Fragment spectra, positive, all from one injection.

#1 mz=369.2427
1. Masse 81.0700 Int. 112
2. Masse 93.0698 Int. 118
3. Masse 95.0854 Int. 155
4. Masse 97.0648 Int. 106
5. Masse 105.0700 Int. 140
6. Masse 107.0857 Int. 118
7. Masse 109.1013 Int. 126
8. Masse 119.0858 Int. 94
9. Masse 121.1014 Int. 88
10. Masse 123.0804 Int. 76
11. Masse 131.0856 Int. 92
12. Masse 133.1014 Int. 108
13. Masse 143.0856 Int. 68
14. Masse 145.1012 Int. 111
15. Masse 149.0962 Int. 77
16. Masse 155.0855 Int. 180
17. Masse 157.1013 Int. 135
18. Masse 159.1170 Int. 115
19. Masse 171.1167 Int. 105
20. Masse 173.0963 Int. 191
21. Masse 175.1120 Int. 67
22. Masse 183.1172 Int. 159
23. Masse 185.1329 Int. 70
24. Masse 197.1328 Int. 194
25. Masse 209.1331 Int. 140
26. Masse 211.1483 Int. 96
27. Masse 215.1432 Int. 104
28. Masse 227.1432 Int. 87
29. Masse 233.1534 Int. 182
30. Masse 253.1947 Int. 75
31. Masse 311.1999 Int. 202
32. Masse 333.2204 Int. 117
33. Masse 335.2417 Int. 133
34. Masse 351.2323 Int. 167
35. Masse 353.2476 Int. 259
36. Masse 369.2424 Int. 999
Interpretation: Ion formula probably C24H33O3+. This scan alone may not settle the call. Estimated probability 0.76. Elutes at 273 s.
Peaks:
369.2424 precursor
351.2323 C24H31O2+ (loss of H2O)
333.2204 C24H29O+ (loss of 2 H2O)
311.1999 C21H27O2+ (loss of C3H6O)
253.1947 C19H25+ (loss of C5H8O3)
233.1534 C15H21O2+ (loss of C9H12O)
227.1432 C16H19O+ (loss of C8H14O2)
215.1432 C15H19O+ (loss of C9H14O2)
211.1483 C16H19+ (loss of C8H14O3)
209.1331 C16H17+ (loss of C8H16O3)
197.1328 C15H17+ (loss of C9H16O3)
185.1329 C14H17+ (loss of C10H16O3)
183.1172 C14H15+ (loss of C10H18O3)
175.1120 C12H15O+ (loss of C12H18O2)
173.0963 C12H13O+ (loss of C12H20O2)
171.1167 C13H15+ (loss of C11H18O3)
159.1170 C12H15+
157.1013 C12H13+
155.0855 C12H11+
149.0962 C10H13O+
145.1012 C11H13+
143.0856 C11H11+
133.1014 C10H13+
131.0856 C10H11+
123.0804 C8H11O+
121.1014 C9H13+
119.0858 C9H11+
109.1013 C8H13+
107.0857 C8H11+
105.0700 C8H9+
97.0648 C6H9O+
95.0854 C7H11+
93.0698 C7H9+
81.0700 C6H9+

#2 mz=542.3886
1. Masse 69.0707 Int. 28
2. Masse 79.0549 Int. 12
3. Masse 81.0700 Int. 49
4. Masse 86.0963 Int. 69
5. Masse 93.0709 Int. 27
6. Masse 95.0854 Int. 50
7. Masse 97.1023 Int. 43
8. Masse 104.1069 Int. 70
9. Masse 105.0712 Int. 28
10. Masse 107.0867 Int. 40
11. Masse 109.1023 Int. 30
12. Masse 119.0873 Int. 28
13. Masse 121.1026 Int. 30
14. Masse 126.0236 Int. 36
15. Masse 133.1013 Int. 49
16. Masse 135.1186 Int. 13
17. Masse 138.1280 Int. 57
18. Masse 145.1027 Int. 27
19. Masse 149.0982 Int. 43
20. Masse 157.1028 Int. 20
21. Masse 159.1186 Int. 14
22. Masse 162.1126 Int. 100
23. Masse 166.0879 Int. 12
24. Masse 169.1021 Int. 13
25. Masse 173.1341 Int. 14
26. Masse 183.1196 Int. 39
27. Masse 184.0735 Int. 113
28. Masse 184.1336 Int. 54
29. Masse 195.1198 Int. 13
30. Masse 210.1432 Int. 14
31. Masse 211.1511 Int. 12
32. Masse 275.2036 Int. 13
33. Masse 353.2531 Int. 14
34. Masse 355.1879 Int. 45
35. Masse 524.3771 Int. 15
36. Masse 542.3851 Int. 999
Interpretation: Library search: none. Formula: undetermined. Neutral losses: H2O to 524.3771. Low-mass fragments fit 169.1021 C13H13+, 138.1280 C9H16N+, 133.1013 C10H13+, 109.1023 C8H13+, 107.0867 C8H11+, 104.1069 C5H14NO+, 97.1023 C7H13+, 95.0854 C7H11+, 93.0709 C7H9+, 86.0963 C5H12N+, 81.0700 C6H9+, 79.0549 C6H7+, 69.0707 C5H9+. Elutes at 275 s.

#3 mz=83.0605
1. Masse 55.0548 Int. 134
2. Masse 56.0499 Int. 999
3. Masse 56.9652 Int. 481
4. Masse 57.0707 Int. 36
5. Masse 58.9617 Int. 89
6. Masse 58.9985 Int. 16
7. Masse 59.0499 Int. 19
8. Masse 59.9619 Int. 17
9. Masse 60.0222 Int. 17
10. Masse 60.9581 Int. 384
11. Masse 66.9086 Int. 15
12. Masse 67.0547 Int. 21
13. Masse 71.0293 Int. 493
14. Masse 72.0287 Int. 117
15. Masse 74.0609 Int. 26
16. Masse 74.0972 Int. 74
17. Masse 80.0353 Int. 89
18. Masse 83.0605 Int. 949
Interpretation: Ion formula C4H7N2+; adduct and structure open. This scan alone may not settle the call. Elutes at 277 s.

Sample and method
Sample origin: Mus musculus
Instrument: Q-Exactive
Preparation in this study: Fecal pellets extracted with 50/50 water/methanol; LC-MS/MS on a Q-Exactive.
Sample: latitude and longitude as deposited: 32.84 N, 117.26 W; treatment: intermittent hypoxia (IHH); extract: 50/50 water/methanol; setting: In chamber; dose: 8 weeks; medium: high-fat diet; time: collection 11; cage: 1; genotype: LDLR knockout; material: feces
Title: Mouse Fecal Metabolites
Accession: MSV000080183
